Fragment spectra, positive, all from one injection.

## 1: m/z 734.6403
104.1067 [18] = C5H14NO+;
184.0731 [25] = C5H15NO4P+;
734.6413 [100] = C42H89NO6P+ (precursor)
Result: A weak lead: PC O-34:0, C42H88NO6P, [M+H]+. It comes off at 22.8 min.

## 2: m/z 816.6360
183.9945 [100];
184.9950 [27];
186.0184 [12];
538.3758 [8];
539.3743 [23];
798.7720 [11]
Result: A weak lead: PC 38:2, C46H88NO8P, [M+H]+. What was isolated is the M+2 isotope of that ion. It comes off at 22.9 min.

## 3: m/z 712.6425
460.3990 [4] = C26H54NO5+;
474.4147 [3] = C27H56NO5+;
488.4303 [44] = C28H58NO5+;
489.4328 [4];
712.6434 [100] = C43H86NO6+ (precursor)
Result: Ion formula probably C43H86NO6+. It comes off at 22.9 min.

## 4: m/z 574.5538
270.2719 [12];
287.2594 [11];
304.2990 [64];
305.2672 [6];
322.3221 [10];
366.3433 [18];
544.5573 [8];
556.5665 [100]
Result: Ion formula probably C38H72NO2+. This scan alone may not settle the call. Much of the strong signal is not assigned to this ion. It comes off at 22.9 min.

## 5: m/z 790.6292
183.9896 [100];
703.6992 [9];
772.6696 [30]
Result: Ion formula probably C44H89NO8P+. Much of the strong signal is not assigned to this ion. It comes off at 22.9 min.

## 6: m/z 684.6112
95.0849 [14] = C7H11+;
245.2257 [18] = C18H29+;
250.2525 [11] = C17H32N+;
262.2522 [88] = C18H32N+;
263.2362 [23] = C18H31O+;
280.2625 [100] = C18H34NO+;
298.2732 [48] = C18H36NO2+;
630.5798 [32] = C41H76NO3+ (loss of 3 H2O);
648.5903 [64] = C41H78NO4+ (loss of 2 H2O);
666.6014 [97] = C41H80NO5+ (loss of H2O)
Result: A weak lead: Cer 41:1;O5, C41H81NO6, [M+H]+. It comes off at 23.0 min.

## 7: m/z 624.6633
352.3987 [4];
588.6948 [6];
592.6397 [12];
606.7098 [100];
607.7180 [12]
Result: Reads as inorganic or metal-containing ion. This scan alone may not settle the call. It comes off at 23.1 min.

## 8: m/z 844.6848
682.7048 [100] = C44H92NO3+;
786.6257 [4];
808.8466 [5];
826.7722 [50];
827.7385 [6]
Result: Probably HexCer 42:1;O4, C48H93NO10, as [M+H]+. It comes off at 23.1 min.

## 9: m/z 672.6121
95.0849 [7] = C7H11+;
252.2681 [16] = C17H34N+;
264.2678 [43] = C18H34N+;
265.2517 [22] = C18H33O+;
282.2784 [100] = C18H36NO+;
300.2889 [36] = C18H38NO2+;
340.2834 [6] = C20H38NO3+;
618.5804 [24] = C40H76NO3+ (loss of 3 H2O);
636.5912 [40] = C40H78NO4+ (loss of 2 H2O);
654.6013 [54] = C40H80NO5+ (loss of H2O)
Result: A weak lead: Cer 40:0;O5, C40H81NO6, [M+H]+. It comes off at 23.1 min.

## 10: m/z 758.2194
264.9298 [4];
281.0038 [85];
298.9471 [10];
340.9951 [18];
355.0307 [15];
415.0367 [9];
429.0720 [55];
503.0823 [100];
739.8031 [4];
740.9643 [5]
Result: Reads as siloxane background ion. This scan alone may not settle the call. It comes off at 23.2 min.

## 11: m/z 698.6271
261.2207 [10] = C18H29O+;
278.2471 [25] = C18H32NO+;
279.2310 [6] = C18H31O2+;
296.2578 [21] = C18H34NO2+;
314.2681 [10] = C18H36NO3+;
384.3829 [8] = C24H50NO2+;
644.5963 [7] = C42H78NO3+ (loss of 3 H2O);
662.6066 [41] = C42H80NO4+ (loss of 2 H2O);
680.6166 [100] = C42H82NO5+ (loss of H2O);
698.6246 [6] = C42H84NO6+ (precursor)
Result: Likely formula C42H83NO6 ([M+H]+, ion C42H84NO6+). It comes off at 23.2 min.

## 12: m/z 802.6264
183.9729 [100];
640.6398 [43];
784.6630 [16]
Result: Ion formula probably C45H89NO8P+. This scan alone may not settle the call. Much of the strong signal is not assigned to this ion. It comes off at 23.2 min.

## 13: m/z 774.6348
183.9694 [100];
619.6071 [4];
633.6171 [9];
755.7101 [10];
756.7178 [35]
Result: Ion formula probably C44H89NO7P+. Much of the strong signal is not assigned to this ion. It comes off at 23.3 min.

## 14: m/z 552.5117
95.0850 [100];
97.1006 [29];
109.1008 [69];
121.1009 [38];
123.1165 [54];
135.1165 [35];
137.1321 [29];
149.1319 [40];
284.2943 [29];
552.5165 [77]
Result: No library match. Candidate ion formulas, none certain: C38H66NO+ 0.77. The first would be C38H65NO as [M+H]+. Under C38H66NO+: fragments: 284.2943 C18H38NO+, 149.1319 C11H17+, 137.1321 C10H17+, 135.1165 C10H15+, 123.1165 C9H15+, 121.1009 C9H13+, 109.1008 C8H13+, 97.1006 C7H13+, 95.0850 C7H11+. It comes off at 23.3 min.

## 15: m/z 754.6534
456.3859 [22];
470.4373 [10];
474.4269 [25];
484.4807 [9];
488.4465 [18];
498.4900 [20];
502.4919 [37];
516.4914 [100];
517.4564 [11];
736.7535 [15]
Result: The ion is C45H88NO7+. This scan alone may not settle the call. It comes off at 23.3 min.

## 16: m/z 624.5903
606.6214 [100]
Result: Ion formula probably C39H78NO4+. Much of the strong signal is not assigned to this ion. It comes off at 23.3 min.

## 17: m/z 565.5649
281.2614 [84];
282.2027 [19];
299.2614 [26];
309.3131 [100] = C21H41O+;
310.2587 [18];
327.2992 [33] = C19H39N2O2+;
536.6280 [5];
537.5817 [5];
546.6653 [6];
547.5524 [35] = C36H71N2O+ (loss of H2O)
Result: Tentatively N-[2-(hexadecanoylamino)ethyl]octadecanamide, CCCCCCCCCCCCCCCCCC(=O)NCCNC(=O)CCCCCCCCCCCCCCC or a related isomer (C36H72N2O2, [M+H]+). This scan alone may not settle the call. It comes off at 23.3 min.
Chance of each structure for C36H72N2O2 [M+H]+: N-[2-(hexadecanoylamino)ethyl]octadecanamide, CCCCCCCCCCCCCCCCCC(=O)NCCNC(=O)CCCCCCCCCCCCCCC: 0.69; not listed: 0.31

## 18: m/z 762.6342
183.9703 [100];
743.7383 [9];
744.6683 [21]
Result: Ion formula probably C43H89NO7P+. This scan alone may not settle the call. Much of the strong signal is not assigned to this ion. It comes off at 23.4 min.

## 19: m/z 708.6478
243.2103 [12] = C18H27+;
260.2367 [32] = C18H30N+;
261.2209 [38] = C18H29O+;
278.2473 [52] = C18H32NO+;
296.2580 [27] = C18H34NO2+;
412.4143 [12] = C26H54NO2+;
654.6193 [10] = C44H80NO2+ (loss of 3 H2O);
672.6292 [17] = C44H82NO3+ (loss of 2 H2O);
690.6386 [100] = C44H84NO4+ (loss of H2O);
708.6438 [8] = C44H86NO5+ (precursor)
Result: Probably Cer 44:2;O4, C44H85NO5, as [M+H]+. It comes off at 23.4 min.

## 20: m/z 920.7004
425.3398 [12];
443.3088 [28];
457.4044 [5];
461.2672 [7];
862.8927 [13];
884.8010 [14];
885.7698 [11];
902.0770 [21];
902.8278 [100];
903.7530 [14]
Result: Ion formula probably C50H98NO13+. This scan alone may not settle the call. Much of the strong signal is not assigned to this ion. It comes off at 23.4 min.

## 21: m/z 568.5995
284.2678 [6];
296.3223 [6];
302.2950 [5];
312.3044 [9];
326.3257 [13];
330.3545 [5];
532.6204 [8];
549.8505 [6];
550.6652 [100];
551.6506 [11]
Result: Reads as inorganic or metal-containing ion. This scan alone may not settle the call. It comes off at 23.5 min.

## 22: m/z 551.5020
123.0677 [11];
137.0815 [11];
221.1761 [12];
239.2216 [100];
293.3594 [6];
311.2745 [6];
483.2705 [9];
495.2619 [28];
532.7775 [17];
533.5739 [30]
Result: The ion is C35H67O4+. This scan alone may not settle the call. It comes off at 23.5 min.

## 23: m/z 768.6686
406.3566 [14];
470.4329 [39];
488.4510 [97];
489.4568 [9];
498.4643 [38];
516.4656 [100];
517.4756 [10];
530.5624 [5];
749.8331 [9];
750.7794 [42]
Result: The ion is C46H90NO7+. This scan alone may not settle the call. It comes off at 23.5 min.

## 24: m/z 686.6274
252.2682 [16] = C17H34N+;
264.2680 [43] = C18H34N+;
265.2520 [21] = C18H33O+;
282.2786 [100] = C18H36NO+;
300.2891 [37] = C18H38NO2+;
318.2996 [6] = C18H40NO3+;
340.2840 [6] = C20H38NO3+;
632.5963 [22] = C41H78NO3+ (loss of 3 H2O);
650.6072 [42] = C41H80NO4+ (loss of 2 H2O);
668.6173 [56] = C41H82NO5+ (loss of H2O)
Result: A weak lead: Cer 41:0;O5, C41H83NO6, [M+H]+. It comes off at 23.5 min.

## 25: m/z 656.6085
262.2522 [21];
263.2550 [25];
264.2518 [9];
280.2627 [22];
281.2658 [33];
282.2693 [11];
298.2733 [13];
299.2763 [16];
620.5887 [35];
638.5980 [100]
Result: Ion formula probably C40H80NO5+. What was isolated is the M+2 isotope of that ion. It comes off at 23.5 min.

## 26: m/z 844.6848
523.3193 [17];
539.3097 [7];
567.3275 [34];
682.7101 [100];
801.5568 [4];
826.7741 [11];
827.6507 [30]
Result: The ion is C48H94NO10+. This scan alone may not settle the call. It comes off at 23.5 min.

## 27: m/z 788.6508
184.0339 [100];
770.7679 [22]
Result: Ion formula probably C45H91NO7P+. This scan alone may not settle the call. Much of the strong signal is not assigned to this ion. It comes off at 23.6 min.

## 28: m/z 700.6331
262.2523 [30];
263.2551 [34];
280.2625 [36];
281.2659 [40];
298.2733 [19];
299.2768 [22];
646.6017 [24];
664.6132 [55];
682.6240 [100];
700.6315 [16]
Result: Ion formula probably C42H84NO6+. What was isolated is the M+2 isotope of that ion. It comes off at 23.6 min.

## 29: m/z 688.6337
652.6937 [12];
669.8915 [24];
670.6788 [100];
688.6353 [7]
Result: The ion is C41H84NO6+. What was isolated is the M+2 isotope of that ion. It comes off at 23.6 min.

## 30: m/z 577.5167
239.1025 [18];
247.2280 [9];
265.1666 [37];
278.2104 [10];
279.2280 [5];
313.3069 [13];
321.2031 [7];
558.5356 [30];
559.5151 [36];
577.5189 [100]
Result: Ion formula probably C37H69O4+. This scan alone may not settle the call. Much of the strong signal is not assigned to this ion. It comes off at 23.6 min.

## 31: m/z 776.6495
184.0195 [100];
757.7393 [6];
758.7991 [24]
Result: Ion formula probably C44H91NO7P+. This scan alone may not settle the call. Much of the strong signal is not assigned to this ion. It comes off at 23.6 min.

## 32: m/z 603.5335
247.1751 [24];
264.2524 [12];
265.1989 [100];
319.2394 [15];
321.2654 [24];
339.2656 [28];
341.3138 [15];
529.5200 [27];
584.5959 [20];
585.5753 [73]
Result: The ion is C39H71O4+. This scan alone may not settle the call. It comes off at 23.6 min.

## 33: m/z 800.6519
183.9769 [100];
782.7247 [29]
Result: Ion formula probably C46H91NO7P+. This scan alone may not settle the call. It comes off at 23.6 min.

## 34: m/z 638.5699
262.2523 [16] = C18H32N+;
267.2673 [41] = C18H35O+;
280.2626 [24] = C18H34NO+;
282.2787 [13] = C18H36NO+;
283.2625 [23] = C18H35O2+;
298.2729 [22] = C18H36NO2+;
311.2935 [28] = C20H39O2+;
323.3300 [57] = C22H43O+;
620.5951 [100];
638.5748 [41] = C39H76NO5+ (precursor)
Result: Ion formula probably C39H76NO5+. It comes off at 23.6 min.

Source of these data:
Source given for the study: soil microbial community
Instrument: LTQ Orbitrap Velos Pro
Material: arid grassland soil
Treatment: dry soil, no rewetting
Time: 0 min after wet-up
Method: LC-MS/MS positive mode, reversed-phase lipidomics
Data set: Influence of drought and wet-up on the soil lipidome (PNNL Soils SFA)
Accession: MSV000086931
